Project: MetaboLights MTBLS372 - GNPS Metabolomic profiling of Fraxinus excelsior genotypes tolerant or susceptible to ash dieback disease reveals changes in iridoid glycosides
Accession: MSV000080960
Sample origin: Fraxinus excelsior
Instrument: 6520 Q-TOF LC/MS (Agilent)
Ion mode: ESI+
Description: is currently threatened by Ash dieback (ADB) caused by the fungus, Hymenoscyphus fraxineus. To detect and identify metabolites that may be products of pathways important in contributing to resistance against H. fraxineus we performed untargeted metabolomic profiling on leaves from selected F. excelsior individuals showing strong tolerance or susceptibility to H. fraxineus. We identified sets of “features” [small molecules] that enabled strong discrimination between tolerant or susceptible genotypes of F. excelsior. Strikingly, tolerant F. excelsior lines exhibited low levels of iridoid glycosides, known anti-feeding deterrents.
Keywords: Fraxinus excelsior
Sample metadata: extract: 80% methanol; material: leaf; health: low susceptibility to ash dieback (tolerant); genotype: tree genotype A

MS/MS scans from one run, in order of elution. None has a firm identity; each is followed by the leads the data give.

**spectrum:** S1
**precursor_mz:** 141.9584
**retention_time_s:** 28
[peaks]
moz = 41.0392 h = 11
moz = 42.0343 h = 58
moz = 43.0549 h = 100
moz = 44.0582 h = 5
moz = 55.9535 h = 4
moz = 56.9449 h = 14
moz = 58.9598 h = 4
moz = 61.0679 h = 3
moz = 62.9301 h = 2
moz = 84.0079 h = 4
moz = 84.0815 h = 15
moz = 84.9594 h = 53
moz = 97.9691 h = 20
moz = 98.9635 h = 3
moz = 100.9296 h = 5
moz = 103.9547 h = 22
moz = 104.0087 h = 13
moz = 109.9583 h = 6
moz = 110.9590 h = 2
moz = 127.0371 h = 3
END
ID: Neutral losses: CO2 to 97.9691.

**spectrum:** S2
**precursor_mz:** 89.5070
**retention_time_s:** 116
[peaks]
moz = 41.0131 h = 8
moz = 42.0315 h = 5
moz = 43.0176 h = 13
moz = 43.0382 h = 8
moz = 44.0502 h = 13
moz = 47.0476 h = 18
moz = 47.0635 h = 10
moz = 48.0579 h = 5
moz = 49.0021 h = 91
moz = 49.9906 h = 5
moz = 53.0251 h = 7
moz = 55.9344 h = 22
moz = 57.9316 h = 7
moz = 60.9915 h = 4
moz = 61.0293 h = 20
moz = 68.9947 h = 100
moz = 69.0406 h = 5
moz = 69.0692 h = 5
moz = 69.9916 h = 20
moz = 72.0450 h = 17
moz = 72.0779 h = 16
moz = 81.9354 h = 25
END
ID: No confident match or formula.

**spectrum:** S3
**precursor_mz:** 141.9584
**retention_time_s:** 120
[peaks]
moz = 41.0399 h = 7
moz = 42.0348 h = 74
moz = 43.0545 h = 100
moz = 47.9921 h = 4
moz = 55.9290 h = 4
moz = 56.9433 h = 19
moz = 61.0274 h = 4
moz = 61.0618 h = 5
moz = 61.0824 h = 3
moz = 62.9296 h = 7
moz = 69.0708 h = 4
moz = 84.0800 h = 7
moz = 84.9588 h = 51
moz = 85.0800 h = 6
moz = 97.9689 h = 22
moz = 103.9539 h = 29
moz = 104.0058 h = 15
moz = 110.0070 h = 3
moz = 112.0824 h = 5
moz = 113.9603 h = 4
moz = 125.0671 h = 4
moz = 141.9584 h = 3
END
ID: Neutral losses: CO2 to 97.9689.

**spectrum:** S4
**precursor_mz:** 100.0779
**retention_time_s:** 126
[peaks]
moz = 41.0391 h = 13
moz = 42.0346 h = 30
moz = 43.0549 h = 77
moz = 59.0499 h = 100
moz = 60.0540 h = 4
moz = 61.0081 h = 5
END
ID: By mass alone: 59.0499 C3H7O+, 43.0549 C3H7+, 42.0346 C2H4N+, 41.0391 C3H5+.

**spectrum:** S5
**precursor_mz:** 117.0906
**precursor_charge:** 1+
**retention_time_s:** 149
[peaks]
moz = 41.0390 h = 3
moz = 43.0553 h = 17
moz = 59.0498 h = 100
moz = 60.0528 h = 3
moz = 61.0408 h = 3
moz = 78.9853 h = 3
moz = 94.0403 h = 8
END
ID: Ion formula probably C6H13O2+. This spectrum alone may not be enough to confirm it.
Peaks: 59.0498 C3H7O+ loss of C3H6O

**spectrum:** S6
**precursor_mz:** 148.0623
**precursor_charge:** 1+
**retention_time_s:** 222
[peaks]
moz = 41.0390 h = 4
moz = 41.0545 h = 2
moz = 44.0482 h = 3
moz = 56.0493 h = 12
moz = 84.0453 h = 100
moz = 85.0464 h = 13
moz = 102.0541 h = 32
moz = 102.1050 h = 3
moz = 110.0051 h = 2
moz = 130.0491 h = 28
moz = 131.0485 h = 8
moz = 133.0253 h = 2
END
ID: Neutral losses: CH2O2 + H2O to 84.0453. By mass alone: 56.0493 C3H6N+.

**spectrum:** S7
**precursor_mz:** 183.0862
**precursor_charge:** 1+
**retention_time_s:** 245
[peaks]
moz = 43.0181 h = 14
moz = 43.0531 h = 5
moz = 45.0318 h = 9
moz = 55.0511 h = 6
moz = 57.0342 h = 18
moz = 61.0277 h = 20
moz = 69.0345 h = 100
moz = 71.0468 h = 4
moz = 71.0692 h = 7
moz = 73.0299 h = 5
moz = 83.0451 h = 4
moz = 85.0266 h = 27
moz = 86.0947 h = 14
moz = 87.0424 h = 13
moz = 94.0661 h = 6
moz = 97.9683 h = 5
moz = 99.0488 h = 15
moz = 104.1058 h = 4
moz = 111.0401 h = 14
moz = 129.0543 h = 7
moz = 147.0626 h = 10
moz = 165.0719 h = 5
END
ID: By mass alone: 61.0277 C2H5O2+, 57.0342 C3H5O+.

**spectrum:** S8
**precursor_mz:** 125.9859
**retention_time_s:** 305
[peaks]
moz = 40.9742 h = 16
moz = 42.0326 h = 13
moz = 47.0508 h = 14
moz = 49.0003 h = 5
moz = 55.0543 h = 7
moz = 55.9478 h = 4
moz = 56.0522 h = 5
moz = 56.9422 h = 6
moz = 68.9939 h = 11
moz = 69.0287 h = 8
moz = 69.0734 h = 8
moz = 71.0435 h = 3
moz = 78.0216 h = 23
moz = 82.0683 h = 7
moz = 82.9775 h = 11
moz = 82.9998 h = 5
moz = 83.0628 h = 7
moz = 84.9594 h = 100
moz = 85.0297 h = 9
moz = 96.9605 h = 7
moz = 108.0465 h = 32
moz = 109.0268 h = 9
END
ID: No confident match or formula.
